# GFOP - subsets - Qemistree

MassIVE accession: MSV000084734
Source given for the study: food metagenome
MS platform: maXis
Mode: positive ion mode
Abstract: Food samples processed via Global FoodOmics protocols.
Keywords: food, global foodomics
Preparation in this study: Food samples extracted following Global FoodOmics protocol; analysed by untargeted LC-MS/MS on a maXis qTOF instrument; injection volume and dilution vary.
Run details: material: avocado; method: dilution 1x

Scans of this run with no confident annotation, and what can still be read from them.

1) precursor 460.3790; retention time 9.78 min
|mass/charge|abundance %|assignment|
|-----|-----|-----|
|95.0841|8||
|135.1164|5||
|138.0553|18|C7H8NO2+|
|148.1118|11|C10H14N+|
|194.1168|100||
|195.1213|10||
|318.2811|10||
|330.2793|12|C22H36NO+|
|368.3309|6|C26H42N+ (C3H8O3 lost)|
|386.3431|87|C26H44NO+ (C3H6O2 lost)|
|387.3483|8||
|414.3378|56|C27H44NO2+ (C2H6O lost)|
|415.3409|21||
|432.3505|5||
-> Tentative composition C29H50NO3+. Estimated probability 0.86.

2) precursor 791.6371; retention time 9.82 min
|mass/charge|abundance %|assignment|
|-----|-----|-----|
|407.3134|100|C23H44NaO4+|
|408.3168|27||
|409.3185|4||
|788.5894|3||
|789.5827|2||
-> Tentative composition C46H88NaO8+. Estimated probability 0.58.

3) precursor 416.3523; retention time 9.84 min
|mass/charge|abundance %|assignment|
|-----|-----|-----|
|94.0651|4|C6H8N+|
|136.1121|6|C9H14N+|
|138.0548|20|C7H8NO2+|
|148.1124|4|C10H14N+|
|150.1274|6|C10H16N+|
|182.1171|5|C10H16NO2+|
|194.1173|43|C11H16NO2+|
|195.1205|5||
|314.2847|9|C22H36N+|
|328.2998|6|C23H38N+ (C4H8O2 lost)|
|360.2885|4||
|370.3476|21|C26H44N+ (CH2O2 lost)|
|371.3511|7||
|416.3524|100|precursor|
-> Ion C27H46NO2+, likely [M+H]+ of C27H45NO2; structure open. Estimated probability 0.78.

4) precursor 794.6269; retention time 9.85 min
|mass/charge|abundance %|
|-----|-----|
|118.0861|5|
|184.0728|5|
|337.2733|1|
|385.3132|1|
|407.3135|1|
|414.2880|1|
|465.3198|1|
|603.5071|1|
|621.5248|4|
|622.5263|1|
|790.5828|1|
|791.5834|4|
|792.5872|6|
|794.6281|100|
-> Low-mass fragments fit 118.0861 C5H12NO2+. No confident formula. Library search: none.

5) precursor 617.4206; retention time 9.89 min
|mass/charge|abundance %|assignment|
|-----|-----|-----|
|163.0389|21|C9H7O3+|
|235.0968|17|C13H15O4+|
|257.1533|100|C17H21O2+|
|258.1579|19||
|285.1469|24||
|317.1738|21||
|335.2582|27|C21H35O3+|
|337.2731|35|C21H37O3+|
|477.9898|19||
|540.0063|50||
|557.4012|17|C38H53O3+ (C2H4O2 lost)|
|558.0187|19||
|597.4905|18||
|615.4976|67||
-> Tentative composition C40H57O5+. Estimated probability 0.76.

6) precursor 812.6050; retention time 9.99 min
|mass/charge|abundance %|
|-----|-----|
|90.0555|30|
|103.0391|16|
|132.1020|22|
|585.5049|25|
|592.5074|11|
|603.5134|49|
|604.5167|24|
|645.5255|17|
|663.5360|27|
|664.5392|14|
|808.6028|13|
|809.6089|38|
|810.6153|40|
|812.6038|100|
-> Low-mass fragments fit 132.1020 C6H14NO2+, 103.0391 C4H7O3+, 90.0555 C3H8NO2+. No confident formula. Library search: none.

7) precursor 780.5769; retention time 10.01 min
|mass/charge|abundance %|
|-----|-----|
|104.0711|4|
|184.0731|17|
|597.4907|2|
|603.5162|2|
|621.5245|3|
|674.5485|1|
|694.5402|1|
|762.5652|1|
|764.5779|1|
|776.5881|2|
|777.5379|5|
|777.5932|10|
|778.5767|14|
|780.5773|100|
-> Low-mass fragments fit 104.0711 C4H10NO2+. No confident formula. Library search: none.

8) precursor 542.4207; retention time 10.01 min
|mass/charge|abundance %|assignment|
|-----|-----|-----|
|111.0804|5|C7H11O+|
|155.1068|5|C9H15O2+|
|306.2836|2||
|372.3264|3||
|482.3998|100|C32H52NO2+ (C2H4O2 lost)|
|483.4030|34||
|484.4085|6||
|500.4111|4|C32H54NO3+ (C2H2O lost)|
|501.4143|2||
|540.4774|10||
|542.4203|18|precursor|
-> Ion C34H56NO4+, likely [M+H]+ of C34H55NO4; structure open. Estimated probability 0.72.

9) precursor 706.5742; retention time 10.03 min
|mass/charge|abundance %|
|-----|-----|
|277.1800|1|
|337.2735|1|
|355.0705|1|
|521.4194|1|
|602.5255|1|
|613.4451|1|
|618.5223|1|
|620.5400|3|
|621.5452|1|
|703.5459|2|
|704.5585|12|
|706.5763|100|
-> Ranked ion formulas (unconfirmed): C39H81NO7P+ (score 0.48, explains 84%). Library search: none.

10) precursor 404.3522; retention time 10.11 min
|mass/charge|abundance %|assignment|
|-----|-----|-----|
|80.0503|3|C5H6N+|
|122.0970|10|C8H12N+|
|134.0957|10|C9H12N+|
|136.1116|7|C9H14N+|
|152.1047|3||
|168.1007|6||
|180.1020|46|C10H14NO2+|
|181.1060|3||
|304.3007|3|C21H38N+|
|316.2983|5||
|358.3473|54|C25H44N+ (CH2O2 lost)|
|359.3517|12||
|402.2968|2||
|404.3526|100|precursor|
-> Ion C26H46NO2+, likely [M+H]+ of C26H45NO2; structure open. Estimated probability 0.83.

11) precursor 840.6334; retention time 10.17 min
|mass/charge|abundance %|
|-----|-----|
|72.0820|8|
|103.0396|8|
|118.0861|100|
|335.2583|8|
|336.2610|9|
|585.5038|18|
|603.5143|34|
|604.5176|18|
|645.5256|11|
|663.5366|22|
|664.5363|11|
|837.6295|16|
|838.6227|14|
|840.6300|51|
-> Low-mass fragments fit 118.0861 C5H12NO2+, 103.0396 C4H7O3+. No confident formula. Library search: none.

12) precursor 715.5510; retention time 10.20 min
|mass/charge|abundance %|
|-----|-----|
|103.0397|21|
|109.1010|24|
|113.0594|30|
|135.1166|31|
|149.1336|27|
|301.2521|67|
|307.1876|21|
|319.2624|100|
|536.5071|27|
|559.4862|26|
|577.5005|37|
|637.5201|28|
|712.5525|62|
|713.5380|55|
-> Low-mass fragments fit 109.1010 C8H13+, 103.0397 C4H7O3+. No confident formula. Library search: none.

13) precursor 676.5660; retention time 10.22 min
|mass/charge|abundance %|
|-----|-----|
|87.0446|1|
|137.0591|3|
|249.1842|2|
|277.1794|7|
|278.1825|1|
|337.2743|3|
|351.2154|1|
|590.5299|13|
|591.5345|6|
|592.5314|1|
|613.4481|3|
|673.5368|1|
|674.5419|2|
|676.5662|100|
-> Low-mass fragments fit 87.0446 C4H7O2+. Ranked ion formulas (unconfirmed): C37H78N3O5S+ (score 0.31, explains 73%). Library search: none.

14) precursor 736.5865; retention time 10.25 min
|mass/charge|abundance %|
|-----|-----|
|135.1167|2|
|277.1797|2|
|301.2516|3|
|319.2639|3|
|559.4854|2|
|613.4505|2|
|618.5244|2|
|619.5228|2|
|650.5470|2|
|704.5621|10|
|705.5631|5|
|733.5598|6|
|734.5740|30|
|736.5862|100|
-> Precursor loses CH4O to 704.5621. No confident formula. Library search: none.

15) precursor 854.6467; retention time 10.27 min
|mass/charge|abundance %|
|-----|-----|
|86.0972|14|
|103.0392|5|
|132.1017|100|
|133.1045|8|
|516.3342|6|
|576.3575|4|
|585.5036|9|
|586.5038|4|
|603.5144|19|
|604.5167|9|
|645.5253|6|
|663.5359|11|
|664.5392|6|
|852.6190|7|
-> Low-mass fragments fit 132.1017 C6H14NO2+, 103.0392 C4H7O3+, 86.0972 C5H12N+. No confident formula. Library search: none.

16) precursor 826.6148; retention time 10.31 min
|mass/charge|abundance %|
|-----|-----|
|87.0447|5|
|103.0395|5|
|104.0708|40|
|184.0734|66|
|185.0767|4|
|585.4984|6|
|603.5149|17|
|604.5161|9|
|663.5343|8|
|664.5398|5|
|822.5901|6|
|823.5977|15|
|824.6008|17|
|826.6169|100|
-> Low-mass fragments fit 104.0708 C4H10NO2+, 103.0395 C4H7O3+, 87.0447 C4H7O2+. No confident formula. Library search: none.

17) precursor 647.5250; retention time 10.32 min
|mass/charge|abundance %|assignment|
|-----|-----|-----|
|95.0861|15|C7H11+|
|107.0857|13|C8H11+|
|109.1020|15|C8H13+|
|119.0851|13|C9H11+|
|121.1013|20||
|131.0848|11|C10H11+|
|133.1006|14|C10H13+|
|135.1167|25||
|147.1164|11|C11H15+|
|149.1317|14|C11H17+|
|285.2574|22|C21H33+|
|303.2682|100|C21H35O+|
|304.2704|23||
|321.2783|20|C21H37O2+|
-> Tentative composition C40H71O6+. A better scan would help confirm this. Estimated probability 0.81.

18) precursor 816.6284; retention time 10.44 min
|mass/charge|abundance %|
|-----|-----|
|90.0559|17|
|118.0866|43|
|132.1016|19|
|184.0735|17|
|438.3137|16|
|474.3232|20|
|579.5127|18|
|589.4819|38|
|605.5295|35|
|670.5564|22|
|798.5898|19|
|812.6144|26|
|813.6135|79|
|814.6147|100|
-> Low-mass fragments fit 118.0866 C5H12NO2+. No confident formula. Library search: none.

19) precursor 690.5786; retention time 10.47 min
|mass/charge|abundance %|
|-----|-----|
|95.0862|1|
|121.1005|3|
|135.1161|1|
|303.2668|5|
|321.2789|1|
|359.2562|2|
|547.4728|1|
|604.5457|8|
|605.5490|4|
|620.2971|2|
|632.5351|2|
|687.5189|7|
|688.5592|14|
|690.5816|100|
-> Low-mass fragments fit 95.0862 C7H11+. No confident formula. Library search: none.

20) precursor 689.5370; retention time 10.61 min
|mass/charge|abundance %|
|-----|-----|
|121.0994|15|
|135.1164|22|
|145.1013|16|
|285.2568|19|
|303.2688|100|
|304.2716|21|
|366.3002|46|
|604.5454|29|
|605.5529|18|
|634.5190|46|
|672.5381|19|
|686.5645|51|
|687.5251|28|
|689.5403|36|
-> Low-mass fragments fit 145.1013 C11H13+. No confident formula. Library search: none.

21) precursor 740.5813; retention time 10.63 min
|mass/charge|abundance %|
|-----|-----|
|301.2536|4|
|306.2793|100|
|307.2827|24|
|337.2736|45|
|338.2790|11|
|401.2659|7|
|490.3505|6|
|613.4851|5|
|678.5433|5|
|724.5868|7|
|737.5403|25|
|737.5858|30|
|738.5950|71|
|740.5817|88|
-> Tentative composition C46H78NO6+.

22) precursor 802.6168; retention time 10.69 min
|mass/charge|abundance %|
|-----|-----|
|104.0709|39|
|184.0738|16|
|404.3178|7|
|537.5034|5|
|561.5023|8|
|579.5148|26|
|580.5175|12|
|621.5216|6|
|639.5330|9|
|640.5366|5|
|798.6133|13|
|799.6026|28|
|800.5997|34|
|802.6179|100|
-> Low-mass fragments fit 104.0709 C4H10NO2+. No confident formula. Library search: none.

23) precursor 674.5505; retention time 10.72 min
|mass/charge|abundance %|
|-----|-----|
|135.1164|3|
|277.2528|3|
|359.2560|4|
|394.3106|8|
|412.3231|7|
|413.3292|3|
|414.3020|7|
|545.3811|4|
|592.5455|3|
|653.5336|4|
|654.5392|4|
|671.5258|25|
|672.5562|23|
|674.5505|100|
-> No confident formula. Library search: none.

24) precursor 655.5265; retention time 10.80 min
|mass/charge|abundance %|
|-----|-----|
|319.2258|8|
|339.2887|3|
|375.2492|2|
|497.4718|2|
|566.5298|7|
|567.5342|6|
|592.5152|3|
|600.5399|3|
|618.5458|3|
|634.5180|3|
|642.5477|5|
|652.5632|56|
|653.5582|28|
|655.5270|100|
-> Tentative composition C40H72NaO5+. Another ion of the same compound would help confirm this.

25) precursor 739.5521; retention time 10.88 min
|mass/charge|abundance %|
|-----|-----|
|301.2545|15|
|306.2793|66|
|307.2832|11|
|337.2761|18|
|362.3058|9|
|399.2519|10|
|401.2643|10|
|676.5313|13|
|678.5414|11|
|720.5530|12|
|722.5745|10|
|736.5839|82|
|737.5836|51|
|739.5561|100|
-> No confident formula. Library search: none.

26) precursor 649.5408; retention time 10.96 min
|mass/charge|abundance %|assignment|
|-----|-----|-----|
|95.0861|27|C7H11+|
|109.1020|25|C8H13+|
|119.0861|23|C9H11+|
|121.1020|25||
|123.1166|13|C9H15+|
|133.0998|19||
|135.1164|18||
|145.1018|15|C11H13+|
|285.2567|23||
|303.2690|100|C21H35O+|
|304.2714|30||
|321.2792|17|C21H37O2+|
|646.5419|45||
|647.5432|32||
-> Tentative composition C40H73O6+. Estimated probability 0.60.

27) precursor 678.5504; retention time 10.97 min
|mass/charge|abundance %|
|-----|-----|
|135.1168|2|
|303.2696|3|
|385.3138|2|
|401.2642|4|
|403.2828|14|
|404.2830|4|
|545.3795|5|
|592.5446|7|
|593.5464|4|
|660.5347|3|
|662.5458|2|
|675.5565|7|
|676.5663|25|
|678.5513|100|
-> No confident formula. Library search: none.

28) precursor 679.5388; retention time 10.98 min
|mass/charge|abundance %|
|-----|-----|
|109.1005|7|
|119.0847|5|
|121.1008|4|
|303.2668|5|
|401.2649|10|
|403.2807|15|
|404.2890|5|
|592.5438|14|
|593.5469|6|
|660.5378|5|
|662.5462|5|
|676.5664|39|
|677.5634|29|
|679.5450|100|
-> No confident formula. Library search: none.

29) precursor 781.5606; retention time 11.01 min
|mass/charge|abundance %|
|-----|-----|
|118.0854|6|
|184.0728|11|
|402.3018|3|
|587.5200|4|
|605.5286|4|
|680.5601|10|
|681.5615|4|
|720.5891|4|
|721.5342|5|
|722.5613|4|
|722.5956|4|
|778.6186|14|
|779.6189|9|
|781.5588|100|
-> Precursor loses C6H8O6 to 605.5286. No confident formula. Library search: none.
